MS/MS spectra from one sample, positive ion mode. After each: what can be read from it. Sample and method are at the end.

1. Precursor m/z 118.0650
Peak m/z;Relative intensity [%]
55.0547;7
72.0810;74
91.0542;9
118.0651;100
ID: The ion is C8H8N+. Eluted at 3.9 min.

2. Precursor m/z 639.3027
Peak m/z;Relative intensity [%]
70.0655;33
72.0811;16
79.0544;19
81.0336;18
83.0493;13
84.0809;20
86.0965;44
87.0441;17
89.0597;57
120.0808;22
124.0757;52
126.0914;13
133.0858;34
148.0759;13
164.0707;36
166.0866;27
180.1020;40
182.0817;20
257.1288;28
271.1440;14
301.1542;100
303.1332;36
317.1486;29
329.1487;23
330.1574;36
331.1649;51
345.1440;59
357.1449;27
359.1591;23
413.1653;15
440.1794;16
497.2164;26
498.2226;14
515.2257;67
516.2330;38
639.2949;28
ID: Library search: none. No formula scored well. Small ions: 166.0866 C9H12NO2+, 126.0914 C7H12NO+, 124.0757 C7H10NO+, 120.0808 C8H10N+, 89.0597 C4H9O2+, 87.0441 C4H7O2+, 86.0965 C5H12N+, 84.0809 C5H10N+, 83.0493 C5H7O+, 81.0336 C5H5O+, 79.0544 C6H7+, 72.0811 C4H10N+, 70.0655 C4H8N+. Commonly read as 120.0808 (phenylalanine immonium), 89.0597 (polyethylene glycol unit), 86.0965 (leucine or isoleucine immonium), though other structures fit. Eluted at 3.9 min.

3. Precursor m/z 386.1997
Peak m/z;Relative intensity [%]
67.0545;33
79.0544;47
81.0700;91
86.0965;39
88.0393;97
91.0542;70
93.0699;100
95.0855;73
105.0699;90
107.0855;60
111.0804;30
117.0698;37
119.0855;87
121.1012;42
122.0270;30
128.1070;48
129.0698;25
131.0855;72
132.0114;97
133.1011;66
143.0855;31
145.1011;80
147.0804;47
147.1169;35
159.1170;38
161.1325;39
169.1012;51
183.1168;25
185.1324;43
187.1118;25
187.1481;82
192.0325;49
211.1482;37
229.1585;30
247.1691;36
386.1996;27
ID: Ion formula probably C19H32NO5S+. Eluted at 3.9 min.
Annotated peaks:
67.0545 C5H7+
79.0544 C6H7+
81.0700 C6H9+
86.0965 C5H12N+
88.0393 C3H6NO2+
91.0542 C7H7+
93.0699 C7H9+
95.0855 C7H11+
105.0699 C8H9+
107.0855 C8H11+
111.0804 C7H11O+
117.0698 C9H9+
119.0855 C9H11+
121.1012 C9H13+
122.0270 C3H8NO2S+
128.1070 C7H14NO+
129.0698 C10H9+
131.0855 C10H11+
132.0114 C4H6NO2S+
143.0855 C11H11+
145.1011 C11H13+
147.0804 C10H11O+
147.1169 C11H15+
159.1170 C12H15+
161.1325 C12H17+
169.1012 C13H13+
183.1168 C14H15+
185.1324 C14H17+
187.1118 C13H15O+
187.1481 C14H19+
192.0325 C6H10NO4S+
211.1482 C16H19+
229.1585 C16H21O+
247.1691 C16H23O2+
386.1996 precursor
Candidates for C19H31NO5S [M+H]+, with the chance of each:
CC1CCCC=CC2CCCC2C(O)C(SCC(N)C(=O)O)CC(=O)O1 (in silico), p=0.10
other, p=0.90

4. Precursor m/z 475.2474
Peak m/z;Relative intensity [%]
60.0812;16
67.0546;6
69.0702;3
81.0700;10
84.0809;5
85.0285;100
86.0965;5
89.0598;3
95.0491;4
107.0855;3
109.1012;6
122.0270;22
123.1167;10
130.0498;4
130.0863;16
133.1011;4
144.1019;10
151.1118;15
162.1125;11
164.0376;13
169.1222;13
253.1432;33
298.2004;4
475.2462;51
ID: Ion C22H39N2O7S+, likely [M+H]+ of C22H38N2O7S; structure open. Eluted at 4.0 min.
Annotated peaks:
60.0812 C3H10N+
67.0546 C5H7+
81.0700 C6H9+
84.0809 C5H10N+
85.0285 C4H5O2+
86.0965 C5H12N+
95.0491 C6H7O+
109.1012 C8H13+
122.0270 C3H8NO2S+
123.1167 C9H15+
130.0863 C6H12NO2+
144.1019 C7H14NO2+
151.1118 C10H15O+
162.1125 C7H16NO3+
164.0376 C5H10NO3S+
169.1222 C10H17O2+
253.1432 C14H21O4+
475.2462 precursor
Candidates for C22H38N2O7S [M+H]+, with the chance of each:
CCCCCC=CC(CC(=O)OC(CC(=O)[O-])C[N+](C)(C)C)SCC(NC(C)=O)C(=O)O (in silico), p=0.15
other, p=0.85

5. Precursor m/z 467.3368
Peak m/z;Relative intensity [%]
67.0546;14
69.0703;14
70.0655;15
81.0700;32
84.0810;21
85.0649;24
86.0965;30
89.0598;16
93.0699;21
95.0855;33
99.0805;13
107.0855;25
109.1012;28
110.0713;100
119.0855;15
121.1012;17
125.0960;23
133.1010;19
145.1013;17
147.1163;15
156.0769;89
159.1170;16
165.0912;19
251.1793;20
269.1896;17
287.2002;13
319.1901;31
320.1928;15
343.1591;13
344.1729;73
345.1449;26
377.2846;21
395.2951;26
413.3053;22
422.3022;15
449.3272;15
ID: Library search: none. No formula scored well. Losses from the precursor: H2O to 449.3272, 3 H2O to 413.3053. Small ions: 159.1170 C12H15+, 156.0769 C6H10N3O2+, 147.1163 C11H15+, 145.1013 C11H13+, 125.0960 C8H13O+, 121.1012 C9H13+, 119.0855 C9H11+, 110.0713 C5H8N3+, 109.1012 C8H13+, 107.0855 C8H11+, 99.0805 C6H11O+, 95.0855 C7H11+, 93.0699 C7H9+, 89.0598 C4H9O2+, 86.0965 C5H12N+, 85.0649 C5H9O+, 84.0810 C5H10N+, 81.0700 C6H9+, 70.0655 C4H8N+, 69.0703 C5H9+, 67.0546 C5H7+. Commonly read as 110.0713 (histidine immonium), 89.0598 (polyethylene glycol unit), 86.0965 (leucine or isoleucine immonium), though other structures fit. Eluted at 4.0 min.

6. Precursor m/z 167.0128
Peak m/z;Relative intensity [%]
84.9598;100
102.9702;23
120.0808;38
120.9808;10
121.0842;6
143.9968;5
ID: Reads as calcium adduct ion (CaC5H7N2O2+). Eluted at 4.0 min.

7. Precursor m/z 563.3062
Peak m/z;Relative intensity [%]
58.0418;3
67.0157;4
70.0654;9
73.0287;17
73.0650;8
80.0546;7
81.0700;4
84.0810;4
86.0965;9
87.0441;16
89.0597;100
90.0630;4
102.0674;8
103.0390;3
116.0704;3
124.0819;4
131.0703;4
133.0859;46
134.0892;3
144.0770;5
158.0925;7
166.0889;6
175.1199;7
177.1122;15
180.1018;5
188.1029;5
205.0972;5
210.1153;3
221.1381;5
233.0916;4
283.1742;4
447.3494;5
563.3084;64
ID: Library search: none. Ranked ion formulas (unconfirmed): C28H43N4O8+ (score 0.15, explains 86%). Small ions: 158.0925 C6H12N3O2+, 89.0597 C4H9O2+, 87.0441 C4H7O2+, 86.0965 C5H12N+, 73.0650 C4H9O+, 73.0287 C3H5O2+, 70.0654 C4H8N+. Commonly read as 89.0597 (polyethylene glycol unit), though other structures fit. Eluted at 4.0 min.

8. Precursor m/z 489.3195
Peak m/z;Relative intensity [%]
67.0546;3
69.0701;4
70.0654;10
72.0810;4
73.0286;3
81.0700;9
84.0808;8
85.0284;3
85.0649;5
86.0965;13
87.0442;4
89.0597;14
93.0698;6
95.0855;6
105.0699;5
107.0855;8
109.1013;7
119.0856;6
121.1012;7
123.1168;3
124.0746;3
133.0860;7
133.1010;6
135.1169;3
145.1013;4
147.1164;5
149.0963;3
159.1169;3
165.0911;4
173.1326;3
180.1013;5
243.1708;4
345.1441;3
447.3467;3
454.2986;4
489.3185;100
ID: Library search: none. No formula scored well. Small ions: 173.1326 C13H17+, 159.1169 C12H15+, 149.0963 C10H13O+, 147.1164 C11H15+, 145.1013 C11H13+, 135.1169 C10H15+, 123.1168 C9H15+, 121.1012 C9H13+, 119.0856 C9H11+, 109.1013 C8H13+, 107.0855 C8H11+, 105.0699 C8H9+, 95.0855 C7H11+, 93.0698 C7H9+, 89.0597 C4H9O2+, 87.0442 C4H7O2+, 86.0965 C5H12N+, 85.0649 C5H9O+, 85.0284 C4H5O2+, 84.0808 C5H10N+, 81.0700 C6H9+, 73.0286 C3H5O2+, 72.0810 C4H10N+, 70.0654 C4H8N+, 69.0701 C5H9+, 67.0546 C5H7+. Commonly read as 89.0597 (polyethylene glycol unit), 86.0965 (leucine or isoleucine immonium), 84.0808 (lysine or pipecolate immonium), though other structures fit. Eluted at 4.0 min.

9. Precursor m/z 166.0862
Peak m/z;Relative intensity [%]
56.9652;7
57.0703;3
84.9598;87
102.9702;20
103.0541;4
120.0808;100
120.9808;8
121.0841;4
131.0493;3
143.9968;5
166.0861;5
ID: Ion C9H12NO2+, likely [M+H]+ of C9H11NO2; structure open. Some main peaks are unassigned, so the spectrum may be mixed. Eluted at 4.0 min.

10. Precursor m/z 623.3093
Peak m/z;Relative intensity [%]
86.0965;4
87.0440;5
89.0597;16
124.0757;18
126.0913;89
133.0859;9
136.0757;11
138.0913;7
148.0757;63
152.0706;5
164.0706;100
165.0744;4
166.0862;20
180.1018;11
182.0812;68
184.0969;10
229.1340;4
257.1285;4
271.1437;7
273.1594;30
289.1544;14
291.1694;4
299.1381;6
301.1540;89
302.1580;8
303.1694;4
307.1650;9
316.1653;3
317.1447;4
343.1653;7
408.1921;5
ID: Ion formula probably C33H43N4O8+. This scan alone may not settle the call. Eluted at 4.0 min.
Annotated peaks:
87.0440 C4H7O2+
124.0757 C7H10NO+
126.0913 C7H12NO+
136.0757 C8H10NO+
138.0913 C8H12NO+
148.0757 C9H10NO+
152.0706 C8H10NO2+
164.0706 C9H10NO2+
166.0862 C9H12NO2+
180.1018 C10H14NO2+
182.0812 C9H12NO3+
184.0969 C9H14NO3+
229.1340 C14H17N2O+
257.1285 C15H17N2O2+
271.1437 C16H19N2O2+
273.1594 C16H21N2O2+
289.1544 C16H21N2O3+
291.1694 C16H23N2O3+
299.1381 C17H19N2O3+
301.1540 C17H21N2O3+
307.1650 C16H23N2O4+
343.1653 C19H23N2O4+
408.1921 C23H26N3O4+

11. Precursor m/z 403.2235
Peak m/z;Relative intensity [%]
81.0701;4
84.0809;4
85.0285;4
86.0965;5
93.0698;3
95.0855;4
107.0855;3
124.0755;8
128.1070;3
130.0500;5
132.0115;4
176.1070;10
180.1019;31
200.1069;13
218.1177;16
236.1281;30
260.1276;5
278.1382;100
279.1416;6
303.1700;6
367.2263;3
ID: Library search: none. Ranked ion formulas (unconfirmed): C22H31N2O5+ (score 0.17, explains 90%). Small ions: 124.0755 C7H10NO+, 86.0965 C5H12N+. Eluted at 4.1 min.

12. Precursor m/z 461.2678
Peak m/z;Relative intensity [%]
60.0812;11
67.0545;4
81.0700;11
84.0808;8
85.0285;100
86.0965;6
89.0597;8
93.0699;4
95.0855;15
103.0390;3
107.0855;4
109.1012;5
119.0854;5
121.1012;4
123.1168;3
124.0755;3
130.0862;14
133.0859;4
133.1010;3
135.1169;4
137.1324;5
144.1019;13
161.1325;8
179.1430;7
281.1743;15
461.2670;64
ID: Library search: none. Ranked ion formulas (unconfirmed): C22H41N2O6S+ (score 0.59, explains 100%). Assuming C22H41N2O6S+: fragment formulas: 281.1743 C16H25O4+, 179.1430 C12H19O+, 161.1325 C12H17+, 144.1019 C7H14NO2+, 137.1324 C10H17+, 130.0862 C6H12NO2+, 119.0854 C9H11+, 109.1012 C8H13+, 95.0855 C7H11+, 86.0965 C5H12N+, 85.0285 C4H5O2+, 84.0808 C5H10N+, 81.0700 C6H9+, 60.0812 C3H10N+. Eluted at 4.1 min.

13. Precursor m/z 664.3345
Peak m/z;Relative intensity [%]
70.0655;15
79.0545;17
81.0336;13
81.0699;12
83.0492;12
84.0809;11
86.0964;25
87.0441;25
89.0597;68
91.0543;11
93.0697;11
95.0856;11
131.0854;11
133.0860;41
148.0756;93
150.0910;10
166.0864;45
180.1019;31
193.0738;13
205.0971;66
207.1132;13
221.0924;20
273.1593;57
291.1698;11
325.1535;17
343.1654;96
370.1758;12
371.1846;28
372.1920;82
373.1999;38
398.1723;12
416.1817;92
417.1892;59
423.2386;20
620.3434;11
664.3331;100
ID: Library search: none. No formula scored well. Losses from the precursor: CO2 to 620.3434. Small ions: 131.0854 C10H11+, 95.0856 C7H11+, 93.0697 C7H9+, 91.0543 C7H7+, 89.0597 C4H9O2+, 87.0441 C4H7O2+, 86.0964 C5H12N+, 84.0809 C5H10N+, 83.0492 C5H7O+, 81.0699 C6H9+, 81.0336 C5H5O+, 79.0545 C6H7+, 70.0655 C4H8N+. Commonly read as 89.0597 (polyethylene glycol unit), 86.0964 (leucine or isoleucine immonium), 70.0655 (proline immonium), though other structures fit. Eluted at 4.1 min.

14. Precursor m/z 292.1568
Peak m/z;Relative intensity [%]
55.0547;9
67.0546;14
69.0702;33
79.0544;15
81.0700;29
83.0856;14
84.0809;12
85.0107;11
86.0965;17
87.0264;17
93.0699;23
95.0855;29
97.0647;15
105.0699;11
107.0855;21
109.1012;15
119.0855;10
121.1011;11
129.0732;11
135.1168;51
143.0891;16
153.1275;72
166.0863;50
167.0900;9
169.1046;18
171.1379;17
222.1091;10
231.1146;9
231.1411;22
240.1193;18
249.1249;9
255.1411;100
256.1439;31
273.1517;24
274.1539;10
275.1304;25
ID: Ion C13H26NO4S+, likely [M+NH4]+ of C13H22O4S; structure open. This scan alone may not settle the call. Eluted at 4.1 min.
Annotated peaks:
55.0547 C4H7+
67.0546 C5H7+
69.0702 C5H9+
79.0544 C6H7+
81.0700 C6H9+
83.0856 C6H11+
85.0107 C4H5S+
87.0264 C4H7S+
93.0699 C7H9+
95.0855 C7H11+
97.0647 C6H9O+
105.0699 C8H9+
107.0855 C8H11+
109.1012 C8H13+
119.0855 C9H11+
121.1011 C9H13+
129.0732 C7H13S+
135.1168 C10H15+
143.0891 C8H15S+
153.1275 C10H17O+
169.1046 C10H17S+
171.1379 C10H19O2+
231.1411 C12H23O2S+ loss of CH3NO2
275.1304 C13H23O4S+ loss of NH3

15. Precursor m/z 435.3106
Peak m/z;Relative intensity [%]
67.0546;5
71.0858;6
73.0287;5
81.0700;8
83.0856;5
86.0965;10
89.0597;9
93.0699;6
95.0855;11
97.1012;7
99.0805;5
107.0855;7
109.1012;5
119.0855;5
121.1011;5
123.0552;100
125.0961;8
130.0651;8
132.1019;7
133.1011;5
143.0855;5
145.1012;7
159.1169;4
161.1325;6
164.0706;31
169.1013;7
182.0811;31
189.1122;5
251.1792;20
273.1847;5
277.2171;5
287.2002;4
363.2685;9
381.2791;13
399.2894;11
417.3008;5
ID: Ion formula probably C26H43O5+. This scan alone may not settle the call. Some main peaks are unassigned, so the spectrum may be mixed. Eluted at 4.1 min.

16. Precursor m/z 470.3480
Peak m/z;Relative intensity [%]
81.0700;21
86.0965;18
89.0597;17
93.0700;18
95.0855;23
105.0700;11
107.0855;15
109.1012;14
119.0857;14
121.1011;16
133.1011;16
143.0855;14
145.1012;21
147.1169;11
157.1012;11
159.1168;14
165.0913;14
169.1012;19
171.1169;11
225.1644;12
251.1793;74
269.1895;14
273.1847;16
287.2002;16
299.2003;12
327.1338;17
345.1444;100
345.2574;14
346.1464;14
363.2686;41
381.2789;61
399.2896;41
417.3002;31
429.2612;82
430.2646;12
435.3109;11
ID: Ion C26H48NO6+, likely [M+NH4]+ of C26H44O6; structure open. Eluted at 4.1 min.
Annotated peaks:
81.0700 C6H9+
93.0700 C7H9+
95.0855 C7H11+
105.0700 C8H9+
107.0855 C8H11+
109.1012 C8H13+
119.0857 C9H11+
121.1011 C9H13+
143.0855 C11H11+
145.1012 C11H13+
147.1169 C11H15+
157.1012 C12H13+
159.1168 C12H15+
165.0913 C10H13O2+
169.1012 C13H13+
171.1169 C13H15+
225.1644 C17H21+
251.1793 C19H23+
381.2789 C26H37O2+ loss of H11NO4
399.2896 C26H39O3+ loss of H9NO3
417.3002 C26H41O4+ loss of 2 H2O + NH3
435.3109 C26H43O5+ loss of H2O + NH3
Candidates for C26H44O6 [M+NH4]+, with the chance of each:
CCC1C(O)C2C(CC(O)C3(C)C2CC(O)C3C(C)CCC(=O)O)C2(C)CCC(O)CC12, p=0.09
CC(C=CC(C)C1CC(O)C2C1(C)CCC1C3(C)CCC(O)C(O)C3C(O)CC12O)CO, p=0.03
other, p=0.88

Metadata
Source: Homo sapiens
Acquired on: Q Exactive
Study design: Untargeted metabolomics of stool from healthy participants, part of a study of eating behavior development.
Material: stool
Method: C18 RP-UHPLC, Q Exactive, positive mode
Clinical group: healthy
Extract: ethanol-water (9:1)
Study: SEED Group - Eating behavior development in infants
